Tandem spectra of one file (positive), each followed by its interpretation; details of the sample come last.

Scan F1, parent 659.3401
strong (>30%): 245.1171 [C15H17O3+]
medium (5-30%): 490.2388 489.2361 392.1840 268.1680 246.1201 217.1369
weak (<5%): 659.3392 [C32H47N6O9+ (precursor)] 657.3223 415.2364 387.2420 218.1402 171.1168 70.0716
Assignment: [M+H]+ of C32H46N6O9; probably CC(NC(=O)C(N)C(C)C)C(=O)N1CCCC1C(=O)NC(Cc1ccccc1)C(=O)N1CCCC1C(=O)NC(CCC(=O)O)C(=O)O or a near isomer. Likely class: Carboxylic acids and derivatives. (p = 0.80). Retention time: 194 s.
Structure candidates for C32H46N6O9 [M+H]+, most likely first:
CC(NC(=O)C(N)C(C)C)C(=O)N1CCCC1C(=O)NC(Cc1ccccc1)C(=O)N1CCCC1C(=O)NC(CCC(=O)O)C(=O)O: 0.80
not listed: 0.20

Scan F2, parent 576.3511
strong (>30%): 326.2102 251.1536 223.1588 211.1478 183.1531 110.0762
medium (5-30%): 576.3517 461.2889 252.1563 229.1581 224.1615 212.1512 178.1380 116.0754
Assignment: Likely formula C28H45N7O6 ([M+H]+, ion C28H46N7O6+). Retention time: 195 s.

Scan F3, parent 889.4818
strong (>30%): 889.4830 [C46H65N8O10+ (precursor)] 627.3500 383.2305
medium (5-30%): 628.3525 399.2048 384.2336 360.1945 286.1789 263.1423 [C19H19O+] 245.1315 229.1582 [C16H21O+] 217.1374
weak (<5%): 530.2968 235.1471
Assignment: Tentatively CCC(C)C(NC(=O)C1CCCN1C(=O)CNC(=O)C1CCCN1C(=O)C(Cc1ccccc1)NC(=O)C1CCCN1C(=O)C(Cc1ccc(O)cc1)NC(=O)C(N)C(C)C)C(=O)O or a related isomer (C46H64N8O10, [M+H]+). Likely class: Carboxylic acids and derivatives. (p = 0.51). Retention time: 230 s.
Structure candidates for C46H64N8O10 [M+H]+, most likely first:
CCC(C)C(NC(=O)C1CCCN1C(=O)CNC(=O)C1CCCN1C(=O)C(Cc1ccccc1)NC(=O)C1CCCN1C(=O)C(Cc1ccc(O)cc1)NC(=O)C(N)C(C)C)C(=O)O: 0.38
not listed: 0.62

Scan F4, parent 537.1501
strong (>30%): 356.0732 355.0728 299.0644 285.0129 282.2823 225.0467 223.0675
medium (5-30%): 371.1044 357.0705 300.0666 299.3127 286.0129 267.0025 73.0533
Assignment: Likely siloxane background ion. (p = 0.95). Retention time: 433 s.

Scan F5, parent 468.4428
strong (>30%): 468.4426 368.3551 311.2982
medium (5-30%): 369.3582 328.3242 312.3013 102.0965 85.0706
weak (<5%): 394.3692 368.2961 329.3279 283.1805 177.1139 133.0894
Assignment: Tentatively CCCCCCCCCCCCCCCCCC(=O)OCCN1C(C)(C)CC(O)CC1(C)C or a related isomer (C29H57NO3, [M+H]+). Retention time: 381 s.

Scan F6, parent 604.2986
strong (>30%): 604.2986 [C29H42N5O9+ (precursor)] 489.2369 [C24H33N4O7+] 441.2364 360.1944 326.1738 261.1267 [C19H17O+] 233.1319 [C18H17+] 227.1064 [C15H15O2+] 197.1321 [C15H17+] 169.1379 136.0804
medium (5-30%): 490.2397 461.2406 327.1768
Assignment: [M+H]+ of C29H41N5O9; probably beta-casochemotide-1, CC(C)C(NC(=O)C1CCCN1C(=O)C(N)Cc1ccc(O)cc1)C(=O)NC(CCC(=O)O)C(=O)N1CCCC1C(=O)O or a near isomer. (p = 0.74). Retention time: 178 s.
Structure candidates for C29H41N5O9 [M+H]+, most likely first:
beta-casochemotide-1, CC(C)C(NC(=O)C1CCCN1C(=O)C(N)Cc1ccc(O)cc1)C(=O)NC(CCC(=O)O)C(=O)N1CCCC1C(=O)O: 0.74
not listed: 0.26

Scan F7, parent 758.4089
strong (>30%): 588.3035 344.1840
medium (5-30%): 758.4089 [C37H56N7O10+ (precursor)] 589.3068 491.2511 345.1872 268.1686 [C18H22NO+] 245.1311 [C19H17+] 227.1060 217.1369 199.1114 [C14H15O+]
weak (<5%): 387.2407 247.1320 229.1209
Assignment: Likely formula C37H55N7O10 ([M+H]+, ion C37H56N7O10+). Likely class: Carboxylic acids and derivatives. (p = 0.88). Retention time: 212 s.
Structure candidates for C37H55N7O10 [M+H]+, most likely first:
CC(NC(=O)C(N)C(C)C)C(=O)N1CCCC1C(=O)NC(Cc1ccccc1)C(=O)N1CCCC1C(=O)NC(CCC(=O)O)C(=O)NC(C(=O)O)C(C)C (in silico): 0.22
not listed: 0.78

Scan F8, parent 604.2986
strong (>30%): 604.2990 [C29H42N5O9+ (precursor)] 489.2359 [C24H33N4O7+] 441.2362 360.1944 326.1736 261.1267 [C19H17O+] 233.1318 [C18H17+] 227.1060 [C15H15O2+] 197.1321 [C15H17+] 169.1377 136.0804
medium (5-30%): 490.2385 461.2419 116.0755
Assignment: [M+H]+ of C29H41N5O9; probably beta-casochemotide-1, CC(C)C(NC(=O)C1CCCN1C(=O)C(N)Cc1ccc(O)cc1)C(=O)NC(CCC(=O)O)C(=O)N1CCCC1C(=O)O or a near isomer. Likely class: Polypeptides. (p = 0.74). Retention time: 181 s.
Structure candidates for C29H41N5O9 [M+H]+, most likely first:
beta-casochemotide-1, CC(C)C(NC(=O)C1CCCN1C(=O)C(N)Cc1ccc(O)cc1)C(=O)NC(CCC(=O)O)C(=O)N1CCCC1C(=O)O: 0.74
not listed: 0.26

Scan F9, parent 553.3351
strong (>30%): 326.2102 229.1583 [C16H21O+]
medium (5-30%): 327.2132 230.1613 228.1378 [C15H18NO+] 200.1432 [C14H18N+]
weak (<5%): 328.2153 325.1899 201.1458 195.1173 183.1159 155.1231 126.0601 70.0716
Assignment: Tentatively CCC(C)C(NC(=O)C(N)CC(N)=O)C(=O)N1CCCC1C(=O)N1CCCC1C(=O)NC(CC(C)C)C(=O)O or a related isomer (C26H44N6O7, [M+H]+). Likely class: Polypeptides. (p = 0.52). Retention time: 200 s.
Structure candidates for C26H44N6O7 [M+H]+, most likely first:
CCC(C)C(NC(=O)C(N)CC(N)=O)C(=O)N1CCCC1C(=O)N1CCCC1C(=O)NC(CC(C)C)C(=O)O: 0.30
CCC(C)C(NC(=O)C1CCCN1C(=O)C1CCCN1C(=O)C(NC(=O)C(N)CC(N)=O)C(C)CC)C(=O)O (in silico): 0.10
not listed: 0.60

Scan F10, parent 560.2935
strong (>30%): 231.1017 [C14H15O3+] 217.1219 [C14H17O2+] 203.1058 [C13H15O2+]
medium (5-30%): 316.1866 [C14H26N3O5+] 245.1156 244.1328 [C15H18NO2+] 218.1247 211.1479 [C16H19+] 199.1110 [C14H15O+] 183.1513 169.1019 [C13H13+] 141.1070 86.1030 70.0714
Assignment: Likely formula C24H41N5O10 ([M+H]+, ion C24H42N5O10+). Likely class: Polypeptides. A better scan would help confirm this. (p = 0.92). Retention time: 175 s.
Structure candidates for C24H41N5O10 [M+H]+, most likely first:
CCC(C)C(NC(=O)C(CCC(=O)O)NC(=O)C(N)C(C)O)C(=O)N1CCCC1C(=O)NC(C(=O)O)C(C)O (in silico): 0.11
CC(C)CC(NC(=O)C(CCC(=O)O)NC(=O)C(N)C(C)O)C(=O)N1CCCC1C(=O)NC(C(=O)O)C(C)O (in silico): 0.07
not listed: 0.82

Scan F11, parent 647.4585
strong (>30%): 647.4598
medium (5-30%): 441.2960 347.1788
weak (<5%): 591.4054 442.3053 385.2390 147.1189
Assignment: The ion is C42H64O3P+. A better scan would help confirm this. Retention time: 432 s.

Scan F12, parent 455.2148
strong (>30%): 215.1424 [C15H19O+]
medium (5-30%): 216.1454 213.0933 209.0954 [C15H13O+] 185.1681 183.1534 183.1155 [C14H15+] 181.1022 [C14H13+] 169.1367 129.1067 110.0766 86.1021 84.0512 70.0723
Assignment: The ion is C20H31N4O8+. A better scan would help confirm this. (p = 0.92). Retention time: 175 s.

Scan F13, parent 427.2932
strong (>30%): 215.1424 [C15H19O+]
medium (5-30%): 229.1587 [C16H21O+] 216.1459 211.1484 [C16H19+] 199.1497 [C15H19+] 185.1692 183.1535 171.1535 169.1369 110.0768 86.1018 84.0493 72.0874 70.0712
Assignment: Likely formula C21H38N4O5 ([M+H]+, ion C21H39N4O5+). A better scan would help confirm this. (p = 0.93). Retention time: 193 s.
Structure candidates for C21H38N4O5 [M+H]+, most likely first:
CC(C)CC(NC(=O)C(N)C(C)C)C(=O)N1CCCC1C(=O)NC(C(=O)O)C(C)C: 0.29
CCC(C)C(NC(=O)C(N)C(C)C)C(=O)N1CCCC1C(=O)NC(C(=O)O)C(C)C (in silico): 0.05
CC(C)CC(N)C(=O)NC(C(=O)N1CCCC1C(=O)NC(C(=O)O)C(C)C)C(C)C (in silico): 0.03
CCC(C)C(N)C(=O)NC(C(=O)N1CCCC1C(=O)NC(C(=O)O)C(C)C)C(C)C (in silico): 0.03
not listed: 0.60

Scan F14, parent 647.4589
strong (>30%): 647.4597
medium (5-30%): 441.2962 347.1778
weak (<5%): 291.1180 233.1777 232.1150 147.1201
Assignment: The ion is C42H64O3P+. A better scan would help confirm this. Retention time: 427 s.

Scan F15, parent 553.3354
strong (>30%): 245.1162
medium (5-30%): 283.1480 246.1192 244.1327 [C15H18NO2+] 211.1475 [C16H19+] 136.0802 120.0858 70.0713
weak (<5%): 553.3376 [C26H45N6O7+ (precursor)] 408.1797 284.1471 227.1064 183.1523 147.0816 [C10H11O+]
Assignment: Tentatively CC(C)CC(N)C(=O)N1CCCC1C(=O)NC(C(=O)N1CCCC1C(=O)NC(CCC(N)=O)C(=O)O)C(C)C or a related isomer (C26H44N6O7, [M+H]+). (p = 0.56). Retention time: 182 s.
Structure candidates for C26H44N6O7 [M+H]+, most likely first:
CC(C)CC(N)C(=O)N1CCCC1C(=O)NC(C(=O)N1CCCC1C(=O)NC(CCC(N)=O)C(=O)O)C(C)C: 0.56
CCC(C)C(N)C(=O)N1CCCC1C(=O)NC(C(=O)N1CCCC1C(=O)NC(CCC(N)=O)C(=O)O)C(C)C (in silico): 0.05
not listed: 0.39

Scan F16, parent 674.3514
strong (>30%): 244.1325
medium (5-30%): 505.2489 504.2465 407.1936 268.1691 [C18H22NO+] 261.1264 245.1351 233.1318 [C18H17+] 147.0810 [C10H11O+]
weak (<5%): 674.3535 [C32H48N7O9+ (precursor)] 234.1353 227.1049 143.1226 70.0720
Assignment: Tentatively CC(N)C(=O)NC(C(=O)N1CCCC1C(=O)NC(Cc1ccc(O)cc1)C(=O)N1CCCC1C(=O)NC(CCC(N)=O)C(=O)O)C(C)C or a related isomer (C32H47N7O9, [M+H]+). (p = 0.51). Retention time: 174 s.
Structure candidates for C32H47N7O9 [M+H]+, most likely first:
CC(N)C(=O)NC(C(=O)N1CCCC1C(=O)NC(Cc1ccc(O)cc1)C(=O)N1CCCC1C(=O)NC(CCC(N)=O)C(=O)O)C(C)C: 0.51
not listed: 0.49

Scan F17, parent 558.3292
strong (>30%): 360.1939 [C19H26N3O4+] 263.1421 [C19H19O+]
medium (5-30%): 361.1971 264.1451 195.1166 [C15H15+] 171.1537 70.0718
weak (<5%): 362.2003 199.1481 [C15H19+] 167.1219 126.0597
Assignment: [M+H]+ of C29H43N5O6; probably CC(C)C(N)C(=O)NC(C(=O)N1CCCC1C(=O)N1CCCC1C(=O)NC(Cc1ccccc1)C(=O)O)C(C)C or a near isomer. Likely class: Polypeptides. (p = 0.78). Retention time: 207 s.
Structure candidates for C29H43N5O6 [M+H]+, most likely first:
CC(C)C(N)C(=O)NC(C(=O)N1CCCC1C(=O)N1CCCC1C(=O)NC(Cc1ccccc1)C(=O)O)C(C)C: 0.78
not listed: 0.22

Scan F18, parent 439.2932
strong (>30%): 326.2099 229.1580 [C16H21O+]
medium (5-30%): 327.2117 230.1608 211.1474 [C16H19+] 183.1529 126.0598 98.0656 86.1023 70.0714
weak (<5%): 439.2928 [C22H39N4O5+ (precursor)] 328.2144 212.1494 195.1161 [C15H15+]
Assignment: Likely formula C22H38N4O5 ([M+H]+, ion C22H39N4O5+). A better scan would help confirm this. (p = 0.93). Retention time: 197 s.

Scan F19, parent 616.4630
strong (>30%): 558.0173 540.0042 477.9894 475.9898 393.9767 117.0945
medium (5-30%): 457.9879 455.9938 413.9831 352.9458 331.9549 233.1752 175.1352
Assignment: The ion is C30H66NO11+. A better scan would help confirm this. Much of the strong signal is not assigned to this ion. Retention time: 295 s.

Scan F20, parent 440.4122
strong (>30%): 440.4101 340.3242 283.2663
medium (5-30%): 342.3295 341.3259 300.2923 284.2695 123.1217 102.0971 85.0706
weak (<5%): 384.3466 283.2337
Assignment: The ion is C27H54NO3+. A better scan would help confirm this. Retention time: 354 s.

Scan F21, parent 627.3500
strong (>30%): 383.2310 286.1790 229.1581 [C16H21O+]
medium (5-30%): 627.3505 [C32H47N6O7+ (precursor)] 624.0323 530.2974 [C27H40N5O6+] 399.2041 [C21H27N4O4+] 384.2342 287.1826 245.1312 [C19H17+] 230.1615 217.1371 155.0859 [C12H11+] 70.0715
Assignment: [M+H]+ of C32H46N6O7; probably Isoleucine, L-prolyl-phenylalanyl-prolylglycyl-prolyl-, CCC(C)C(NC(=O)C1CCCN1C(=O)CNC(=O)C1CCCN1C(=O)C(Cc1ccccc1)NC(=O)C1CCCN1)C(=O)O or a near isomer. Likely class: Polypeptides. (p = 0.71). Retention time: 210 s.
Structure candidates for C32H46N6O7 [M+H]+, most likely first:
Isoleucine, L-prolyl-phenylalanyl-prolylglycyl-prolyl-, CCC(C)C(NC(=O)C1CCCN1C(=O)CNC(=O)C1CCCN1C(=O)C(Cc1ccccc1)NC(=O)C1CCCN1)C(=O)O: 0.71
CC(C)CC(NC(=O)C1CCCN1C(=O)CNC(=O)C1CCCN1C(=O)C(Cc1ccccc1)NC(=O)C1CCCN1)C(=O)O (in silico): 0.03
not listed: 0.26

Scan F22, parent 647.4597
strong (>30%): 647.4608 [C42H64O3P+ (precursor)]
medium (5-30%): 442.2920 441.2962 347.1824 [C27H23+]
weak (<5%): 591.3989 [C38H56O3P+] 291.1164
Assignment: Likely formula C42H63O3P ([M+H]+, ion C42H64O3P+). (p = 0.86). Retention time: 430 s.
Structure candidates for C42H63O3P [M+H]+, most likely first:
Irgafos 168, CC(C)(C)c1ccc(OP(Oc2ccc(C(C)(C)C)cc2C(C)(C)C)Oc2ccc(C(C)(C)C)cc2C(C)(C)C)c(C(C)(C)C)c1: 0.37
tris(4-butyl-2-tert-butylphenyl) phosphite, CCCCc1ccc(OP(Oc2ccc(CCCC)cc2C(C)(C)C)Oc2ccc(CCCC)cc2C(C)(C)C)c(C(C)(C)C)c1: 0.05
tris(2,5-ditert-butylphenyl) phosphite, CC(C)(C)c1ccc(C(C)(C)C)c(OP(Oc2cc(C(C)(C)C)ccc2C(C)(C)C)Oc2cc(C(C)(C)C)ccc2C(C)(C)C)c1: 0.05
tris(2,4-dibutylphenyl) phosphite, CCCCc1ccc(OP(Oc2ccc(CCCC)cc2CCCC)Oc2ccc(CCCC)cc2CCCC)c(CCCC)c1: 0.04
tris(2,6-ditert-butylphenyl) phosphite, CC(C)(C)c1cccc(C(C)(C)C)c1OP(Oc1c(C(C)(C)C)cccc1C(C)(C)C)Oc1c(C(C)(C)C)cccc1C(C)(C)C: 0.04
not listed: 0.45

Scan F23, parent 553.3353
strong (>30%): 326.2102 229.1582 [C16H21O+]
medium (5-30%): 327.2133 230.1613 228.1378 [C15H18NO+] 200.1431 [C14H18N+]
weak (<5%): 328.2158 325.1889 201.1452 195.1167 183.1169 155.1223 126.0603 70.0714
Assignment: Tentatively CCC(C)C(NC(=O)C(N)CC(N)=O)C(=O)N1CCCC1C(=O)N1CCCC1C(=O)NC(CC(C)C)C(=O)O or a related isomer (C26H44N6O7, [M+H]+). Likely class: Polypeptides. (p = 0.52). Retention time: 199 s.
Structure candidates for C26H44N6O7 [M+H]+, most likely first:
CCC(C)C(NC(=O)C(N)CC(N)=O)C(=O)N1CCCC1C(=O)N1CCCC1C(=O)NC(CC(C)C)C(=O)O: 0.30
CCC(C)C(NC(=O)C1CCCN1C(=O)C1CCCN1C(=O)C(NC(=O)C(N)CC(N)=O)C(C)CC)C(=O)O (in silico): 0.10
not listed: 0.60

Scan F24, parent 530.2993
strong (>30%): 229.1584 [C16H21O+] 155.0859 [C12H11+] 127.0906
medium (5-30%): 302.1549 284.1405 [C16H18N3O2+] 230.1596 156.0883 129.1058 120.0869 70.0711
weak (<5%): 530.2966 [C27H40N5O6+ (precursor)] 217.1363 183.1528 128.0943
Assignment: Tentatively CCC(C)C(NC(=O)C1CCCN1C(=O)C(Cc1ccccc1)NC(=O)C1CCCN1C(=O)CN)C(=O)O or a related isomer (C27H39N5O6, [M+H]+). Likely class: Polypeptides. A better scan would help confirm this. (p = 0.52). Retention time: 222 s.
Structure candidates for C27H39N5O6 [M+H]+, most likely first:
CCC(C)C(NC(=O)C1CCCN1C(=O)C(Cc1ccccc1)NC(=O)C1CCCN1C(=O)CN)C(=O)O: 0.18
CC(C)CC(NC(=O)C1CCCN1C(=O)C(Cc1ccccc1)NC(=O)C1CCCN1C(=O)CN)C(=O)O: 0.12
not listed: 0.70

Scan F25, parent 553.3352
strong (>30%): 244.1325 [C15H18NO2+]
medium (5-30%): 553.3351 [C26H45N6O7+ (precursor)] 245.1178 [C15H17O3+] 227.1060 211.1476 [C16H19+] 183.1535 147.0808 [C10H11O+] 136.0802 70.0716
weak (<5%): 343.2006 310.2142 197.1323 169.1379 120.0856
Assignment: Tentatively CC(C)CC(N)C(=O)N1CCCC1C(=O)NC(C(=O)N1CCCC1C(=O)NC(CCC(N)=O)C(=O)O)C(C)C or a related isomer (C26H44N6O7, [M+H]+). (p = 0.52). Retention time: 179 s.
Structure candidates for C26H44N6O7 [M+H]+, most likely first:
CC(C)CC(N)C(=O)N1CCCC1C(=O)NC(C(=O)N1CCCC1C(=O)NC(CCC(N)=O)C(=O)O)C(C)C: 0.52
CCC(C)C(N)C(=O)N1CCCC1C(=O)NC(C(=O)N1CCCC1C(=O)NC(CCC(N)=O)C(=O)O)C(C)C (in silico): 0.07
not listed: 0.41

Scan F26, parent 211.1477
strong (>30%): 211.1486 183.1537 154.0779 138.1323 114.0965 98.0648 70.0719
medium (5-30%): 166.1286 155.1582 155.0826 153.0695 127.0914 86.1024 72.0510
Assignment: Ion formula probably C16H19+. May be an in-source fragment. Much of the strong signal is not assigned to this ion. Retention time: 191 s.

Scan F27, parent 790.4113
strong (>30%): 790.4136 [C41H56N7O9+ (precursor)] 383.2311 286.1779 229.1582 [C16H21O+]
medium (5-30%): 627.3471 530.2980 505.2444 408.1965 384.2330 261.1270 [C19H17O+] 245.1305 [C14H17N2O2+] 233.1323 [C18H17+] 155.0863 [C12H11+] 120.0854
Assignment: [M+H]+ of C41H55N7O9; probably CCC(C)C(NC(=O)C1CCCN1C(=O)CNC(=O)C1CCCN1C(=O)C(Cc1ccccc1)NC(=O)C1CCCN1C(=O)C(N)Cc1ccc(O)cc1)C(=O)O or a near isomer. (p = 0.71). Retention time: 225 s.
Structure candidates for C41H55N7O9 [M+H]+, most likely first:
CCC(C)C(NC(=O)C1CCCN1C(=O)CNC(=O)C1CCCN1C(=O)C(Cc1ccccc1)NC(=O)C1CCCN1C(=O)C(N)Cc1ccc(O)cc1)C(=O)O: 0.71
not listed: 0.29

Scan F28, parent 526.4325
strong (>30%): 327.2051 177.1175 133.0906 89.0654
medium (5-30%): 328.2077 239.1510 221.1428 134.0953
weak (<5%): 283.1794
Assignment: Ion formula probably C27H60NO8+. The call may need more than this one scan. Much of the strong signal is not assigned to this ion. Retention time: 396 s.

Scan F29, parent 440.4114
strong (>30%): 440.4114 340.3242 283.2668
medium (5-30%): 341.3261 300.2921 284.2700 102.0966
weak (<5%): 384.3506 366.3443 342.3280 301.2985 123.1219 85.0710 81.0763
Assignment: The ion is C27H54NO3+. A better scan would help confirm this. Retention time: 355 s.

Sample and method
Source: Staphylococcus aureus
Instrument: maXis
Preparation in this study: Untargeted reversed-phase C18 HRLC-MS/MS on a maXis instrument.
This injection: method: RP-C18 untargeted HRLC-MS/MS, maXis; medium: CA-MHB
Data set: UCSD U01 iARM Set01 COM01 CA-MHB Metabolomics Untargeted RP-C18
